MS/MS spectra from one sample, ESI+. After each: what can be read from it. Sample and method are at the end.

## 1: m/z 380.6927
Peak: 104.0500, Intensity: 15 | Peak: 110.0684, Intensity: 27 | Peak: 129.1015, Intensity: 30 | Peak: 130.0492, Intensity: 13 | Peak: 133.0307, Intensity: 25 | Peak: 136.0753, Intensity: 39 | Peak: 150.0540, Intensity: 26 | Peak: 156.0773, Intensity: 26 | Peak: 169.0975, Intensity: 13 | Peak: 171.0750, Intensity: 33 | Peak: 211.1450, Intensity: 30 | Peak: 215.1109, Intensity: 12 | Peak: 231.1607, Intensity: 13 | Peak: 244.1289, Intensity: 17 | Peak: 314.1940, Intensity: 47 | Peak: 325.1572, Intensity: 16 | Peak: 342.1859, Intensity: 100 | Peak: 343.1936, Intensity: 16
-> By mass alone: 136.0753 C8H10NO+, 130.0492 C5H8NO3+. Often a marker: 136.0753 (tyrosine immonium); isomers are possible. Elutes at 3.1 min.

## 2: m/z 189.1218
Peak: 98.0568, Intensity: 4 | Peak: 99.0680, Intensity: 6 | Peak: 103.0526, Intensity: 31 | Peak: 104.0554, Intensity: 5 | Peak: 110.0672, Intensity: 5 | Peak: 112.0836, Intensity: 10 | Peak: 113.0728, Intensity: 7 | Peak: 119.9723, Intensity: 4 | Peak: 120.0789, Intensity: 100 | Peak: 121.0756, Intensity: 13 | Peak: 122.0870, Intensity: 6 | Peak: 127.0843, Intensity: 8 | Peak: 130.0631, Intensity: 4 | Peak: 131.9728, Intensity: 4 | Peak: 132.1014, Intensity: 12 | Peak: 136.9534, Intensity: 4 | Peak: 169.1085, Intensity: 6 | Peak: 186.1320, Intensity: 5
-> Ion formula probably C8H17N2O3+. This scan alone may not settle the call. Elutes at 2.4 min.

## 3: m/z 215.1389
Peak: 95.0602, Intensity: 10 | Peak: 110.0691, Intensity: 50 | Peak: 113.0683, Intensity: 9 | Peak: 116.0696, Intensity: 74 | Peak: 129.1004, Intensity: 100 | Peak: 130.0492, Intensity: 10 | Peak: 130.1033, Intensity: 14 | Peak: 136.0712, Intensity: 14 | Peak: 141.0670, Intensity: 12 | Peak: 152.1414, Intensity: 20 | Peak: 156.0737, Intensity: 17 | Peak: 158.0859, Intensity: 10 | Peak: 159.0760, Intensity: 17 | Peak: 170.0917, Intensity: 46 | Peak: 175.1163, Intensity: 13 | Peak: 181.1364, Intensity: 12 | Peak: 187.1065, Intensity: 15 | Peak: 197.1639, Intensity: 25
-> Ion formula probably C10H19N2O3+. Likely class: Carboxylic acids and derivatives. Possibly formed in the source. Elutes at 2.1 min.
Peaks:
95.0602 C5H7N2+
116.0696 C5H10NO2+
129.1004 C6H13N2O+
130.0492 C5H8NO3+
159.0760 C6H11N2O3+
187.1065 C8H15N2O3+

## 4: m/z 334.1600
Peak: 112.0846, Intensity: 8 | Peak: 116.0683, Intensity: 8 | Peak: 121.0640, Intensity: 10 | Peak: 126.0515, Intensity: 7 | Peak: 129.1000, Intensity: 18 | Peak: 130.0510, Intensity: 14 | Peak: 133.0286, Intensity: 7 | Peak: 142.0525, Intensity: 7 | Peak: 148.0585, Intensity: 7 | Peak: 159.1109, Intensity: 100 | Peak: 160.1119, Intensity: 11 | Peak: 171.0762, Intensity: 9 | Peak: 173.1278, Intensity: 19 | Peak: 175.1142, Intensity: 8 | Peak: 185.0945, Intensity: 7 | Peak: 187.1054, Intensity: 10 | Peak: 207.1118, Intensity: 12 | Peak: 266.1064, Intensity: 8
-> Likely formula C13H23N3O7 ([M+H]+, ion C13H24N3O7+). Elutes at 1.4 min.
Peaks:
121.0640 C8H9O+
130.0510 C8H6N2+•
148.0585 C5H10NO4+
159.1109 C7H15N2O2+
171.0762 C7H11N2O3+
173.1278 C8H17N2O2+
187.1054 C8H15N2O3+
207.1118 C11H15N2O2+
Ranked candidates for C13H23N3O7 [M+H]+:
Ser-Val-Glu, CC(C)C(NC(=O)C(N)CO)C(=O)NC(CCC(=O)O)C(=O)O, p=10%
something else, p=90%

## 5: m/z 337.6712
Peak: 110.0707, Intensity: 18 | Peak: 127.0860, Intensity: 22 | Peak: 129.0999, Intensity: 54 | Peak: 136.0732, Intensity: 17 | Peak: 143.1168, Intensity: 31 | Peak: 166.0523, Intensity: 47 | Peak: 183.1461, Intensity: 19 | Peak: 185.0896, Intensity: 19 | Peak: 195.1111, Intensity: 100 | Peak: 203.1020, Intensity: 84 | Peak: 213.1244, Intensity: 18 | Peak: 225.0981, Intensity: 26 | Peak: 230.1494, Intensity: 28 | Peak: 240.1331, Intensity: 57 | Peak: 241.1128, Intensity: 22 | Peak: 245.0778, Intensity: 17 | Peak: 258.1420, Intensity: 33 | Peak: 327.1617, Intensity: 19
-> By mass alone: 127.0860 C6H11N2O+. Elutes at 1.9 min.

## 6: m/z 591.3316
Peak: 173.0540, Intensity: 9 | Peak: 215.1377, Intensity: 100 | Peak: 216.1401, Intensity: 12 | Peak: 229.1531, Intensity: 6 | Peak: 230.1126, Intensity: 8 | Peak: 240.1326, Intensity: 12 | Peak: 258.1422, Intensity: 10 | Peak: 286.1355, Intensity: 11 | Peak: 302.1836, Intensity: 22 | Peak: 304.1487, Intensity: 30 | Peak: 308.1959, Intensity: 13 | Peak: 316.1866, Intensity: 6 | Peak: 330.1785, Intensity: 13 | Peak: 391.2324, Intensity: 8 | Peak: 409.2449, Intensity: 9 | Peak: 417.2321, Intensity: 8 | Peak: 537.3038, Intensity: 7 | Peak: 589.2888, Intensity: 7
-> By mass alone: 173.0540 C6H9N2O4+. Elutes at 6.2 min.

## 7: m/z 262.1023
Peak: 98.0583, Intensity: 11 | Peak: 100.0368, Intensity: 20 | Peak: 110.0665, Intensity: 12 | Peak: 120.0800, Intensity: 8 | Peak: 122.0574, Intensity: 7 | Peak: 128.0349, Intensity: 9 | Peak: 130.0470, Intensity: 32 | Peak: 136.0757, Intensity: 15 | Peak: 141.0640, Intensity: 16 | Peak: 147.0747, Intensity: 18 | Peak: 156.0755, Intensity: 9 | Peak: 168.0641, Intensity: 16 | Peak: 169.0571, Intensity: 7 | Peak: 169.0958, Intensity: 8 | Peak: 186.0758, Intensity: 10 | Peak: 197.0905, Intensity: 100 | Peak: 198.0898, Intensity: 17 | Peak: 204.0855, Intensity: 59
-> Likely formula C9H15N3O6 ([M+H]+, ion C9H16N3O6+). Elutes at 1.5 min.

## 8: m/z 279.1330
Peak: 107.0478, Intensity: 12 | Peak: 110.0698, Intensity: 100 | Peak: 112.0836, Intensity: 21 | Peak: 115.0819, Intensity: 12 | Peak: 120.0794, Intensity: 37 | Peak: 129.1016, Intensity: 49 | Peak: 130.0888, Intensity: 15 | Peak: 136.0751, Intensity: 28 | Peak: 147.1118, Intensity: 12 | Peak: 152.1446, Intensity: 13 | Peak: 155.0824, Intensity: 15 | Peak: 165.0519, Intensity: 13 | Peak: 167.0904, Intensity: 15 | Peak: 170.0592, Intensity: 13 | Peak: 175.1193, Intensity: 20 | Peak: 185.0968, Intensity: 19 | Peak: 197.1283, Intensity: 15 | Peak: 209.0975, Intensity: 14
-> By mass alone: 136.0751 C8H10NO+, 129.1016 C6H13N2O+, 120.0794 C8H10N+, 110.0698 C5H8N3+. Often a marker: 136.0751 (tyrosine immonium), 120.0794 (phenylalanine immonium), 110.0698 (histidine immonium); isomers are possible. Elutes at 2.1 min.

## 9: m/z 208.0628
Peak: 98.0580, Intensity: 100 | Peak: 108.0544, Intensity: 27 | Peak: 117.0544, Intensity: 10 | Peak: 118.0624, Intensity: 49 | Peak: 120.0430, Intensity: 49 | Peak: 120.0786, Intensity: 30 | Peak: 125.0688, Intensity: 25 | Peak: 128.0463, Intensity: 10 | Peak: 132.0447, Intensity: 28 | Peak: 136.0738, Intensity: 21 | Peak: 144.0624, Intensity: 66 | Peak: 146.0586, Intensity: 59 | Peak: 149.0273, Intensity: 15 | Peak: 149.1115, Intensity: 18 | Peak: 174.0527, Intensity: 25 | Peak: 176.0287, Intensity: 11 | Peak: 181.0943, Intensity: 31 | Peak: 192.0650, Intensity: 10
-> Ion formula probably C7H14NO4S+. This scan alone may not settle the call. Elutes at 2.6 min.

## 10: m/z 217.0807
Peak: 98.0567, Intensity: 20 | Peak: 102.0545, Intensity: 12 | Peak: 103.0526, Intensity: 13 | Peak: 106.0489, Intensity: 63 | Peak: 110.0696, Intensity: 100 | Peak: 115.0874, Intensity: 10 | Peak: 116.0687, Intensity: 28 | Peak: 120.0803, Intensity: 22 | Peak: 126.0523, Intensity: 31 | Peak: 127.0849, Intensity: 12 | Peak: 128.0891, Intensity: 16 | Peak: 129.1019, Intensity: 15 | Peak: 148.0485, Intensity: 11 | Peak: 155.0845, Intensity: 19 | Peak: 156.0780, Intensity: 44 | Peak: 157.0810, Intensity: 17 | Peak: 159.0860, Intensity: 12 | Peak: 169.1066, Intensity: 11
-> By mass alone: 129.1019 C6H13N2O+, 116.0687 C5H10NO2+, 106.0489 C3H8NO3+, 102.0545 C4H8NO2+. Elutes at 2.2 min.

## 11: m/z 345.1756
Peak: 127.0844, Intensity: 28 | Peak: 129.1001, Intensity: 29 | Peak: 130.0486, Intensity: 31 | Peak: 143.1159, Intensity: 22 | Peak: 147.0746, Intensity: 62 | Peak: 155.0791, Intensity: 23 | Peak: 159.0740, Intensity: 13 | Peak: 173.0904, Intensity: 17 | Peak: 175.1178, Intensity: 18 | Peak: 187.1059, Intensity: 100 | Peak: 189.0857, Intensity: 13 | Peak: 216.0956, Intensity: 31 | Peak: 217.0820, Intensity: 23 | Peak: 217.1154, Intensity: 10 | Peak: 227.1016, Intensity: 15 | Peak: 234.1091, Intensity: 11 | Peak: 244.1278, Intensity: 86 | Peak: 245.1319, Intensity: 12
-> Likely formula C14H24N4O6 ([M+H]+, ion C14H25N4O6+). Elutes at 1.3 min.
Peaks:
130.0486 C5H8NO3+
143.1159 C7H15N2O+
147.0746 C5H11N2O3+
173.0904 C7H13N2O3+
175.1178 C6H15N4O2+
187.1059 C8H15N2O3+
189.0857 C7H13N2O4+
216.0956 C8H14N3O4+
217.0820 C11H11N3O2+•
217.1154 C9H17N2O4+
227.1016 C10H15N2O4+
244.1278 C10H18N3O4+

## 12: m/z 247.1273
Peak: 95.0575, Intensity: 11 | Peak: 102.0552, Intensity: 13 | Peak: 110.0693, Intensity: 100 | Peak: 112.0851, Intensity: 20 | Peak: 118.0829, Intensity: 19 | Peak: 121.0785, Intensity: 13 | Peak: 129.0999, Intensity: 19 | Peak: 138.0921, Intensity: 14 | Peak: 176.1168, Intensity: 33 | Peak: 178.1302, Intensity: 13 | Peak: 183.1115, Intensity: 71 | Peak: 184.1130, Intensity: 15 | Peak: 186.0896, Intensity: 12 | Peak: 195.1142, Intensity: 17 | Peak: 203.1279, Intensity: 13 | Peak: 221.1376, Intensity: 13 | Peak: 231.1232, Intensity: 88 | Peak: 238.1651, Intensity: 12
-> Losses from the precursor: CH2O2 + H2O to 183.1115. By mass alone: 102.0552 C4H8NO2+. Elutes at 1.4 min.

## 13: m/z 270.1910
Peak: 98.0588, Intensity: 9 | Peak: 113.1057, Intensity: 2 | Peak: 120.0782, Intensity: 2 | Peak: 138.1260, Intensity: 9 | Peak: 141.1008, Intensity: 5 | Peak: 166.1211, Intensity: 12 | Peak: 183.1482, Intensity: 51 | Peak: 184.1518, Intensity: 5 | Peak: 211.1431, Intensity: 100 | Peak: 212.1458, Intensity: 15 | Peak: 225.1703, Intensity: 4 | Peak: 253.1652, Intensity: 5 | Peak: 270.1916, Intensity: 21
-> Tentatively cyclo(L-Leu-Arg), CC(C)CC1NC(=O)C(CCCNC(=N)N)NC1=O or a related isomer (C12H23N5O2, [M+H]+). Elutes at 3.0 min.
Peaks:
98.0588 C5H8NO+
138.1260 C9H16N+
141.1008 C7H13N2O+
166.1211 C10H16NO+
183.1482 C10H19N2O+
211.1431 C11H19N2O2+
253.1652 C12H21N4O2+
270.1916 C12H24N5O2+ precursor
Ranked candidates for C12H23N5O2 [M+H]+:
cyclo(L-Leu-Arg), CC(C)CC1NC(=O)C(CCCNC(=N)N)NC1=O, p=36%
CCC(C)C1NC(=O)C(CCCNC(=N)N)NC1=O (in silico), p=8%
something else, p=56%

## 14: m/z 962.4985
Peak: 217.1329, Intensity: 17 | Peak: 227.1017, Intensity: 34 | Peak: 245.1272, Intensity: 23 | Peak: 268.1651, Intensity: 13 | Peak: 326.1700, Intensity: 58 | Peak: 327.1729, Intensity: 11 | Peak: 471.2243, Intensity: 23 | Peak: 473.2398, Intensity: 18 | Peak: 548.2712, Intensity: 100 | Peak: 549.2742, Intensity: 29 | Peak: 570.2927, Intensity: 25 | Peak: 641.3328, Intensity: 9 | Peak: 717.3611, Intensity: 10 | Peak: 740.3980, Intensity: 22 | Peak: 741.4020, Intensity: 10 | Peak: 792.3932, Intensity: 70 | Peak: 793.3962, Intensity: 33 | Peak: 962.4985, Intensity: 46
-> Likely formula C48H67N9O12 ([M+H]+, ion C48H68N9O12+). Likely class: Carboxylic acids and derivatives. Elutes at 5.1 min.
Peaks:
217.1329 C13H17N2O+
245.1272 C14H17N2O2+
962.4985 C48H68N9O12+ precursor
Ranked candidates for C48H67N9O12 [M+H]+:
CC(NC(=O)C(N)C(C)C)C(=O)N1CCCC1C(=O)NC(Cc1ccccc1)C(=O)N1CCCC1C(=O)NC(CCC(=O)O)C(=O)NC(C(=O)NC(Cc1ccccc1)C(=O)NCC(=O)O)C(C)C (in silico), p=14%
something else, p=86%

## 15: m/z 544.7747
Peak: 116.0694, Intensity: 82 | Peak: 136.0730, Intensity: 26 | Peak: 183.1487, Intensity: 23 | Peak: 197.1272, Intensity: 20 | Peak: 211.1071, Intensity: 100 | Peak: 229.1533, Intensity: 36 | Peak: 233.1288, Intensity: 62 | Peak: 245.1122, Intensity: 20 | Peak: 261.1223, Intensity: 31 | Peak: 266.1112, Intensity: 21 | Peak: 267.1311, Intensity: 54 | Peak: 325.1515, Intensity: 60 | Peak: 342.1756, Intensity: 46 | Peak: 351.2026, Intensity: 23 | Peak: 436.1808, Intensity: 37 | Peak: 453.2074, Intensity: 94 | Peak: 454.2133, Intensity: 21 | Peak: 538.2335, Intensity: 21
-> By mass alone: 116.0694 C5H10NO2+. Elutes at 5.8 min.

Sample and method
Instrument: maXis
Run type: medium control
Method: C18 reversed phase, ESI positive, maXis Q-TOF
Medium: BHI liquid medium
Dataset: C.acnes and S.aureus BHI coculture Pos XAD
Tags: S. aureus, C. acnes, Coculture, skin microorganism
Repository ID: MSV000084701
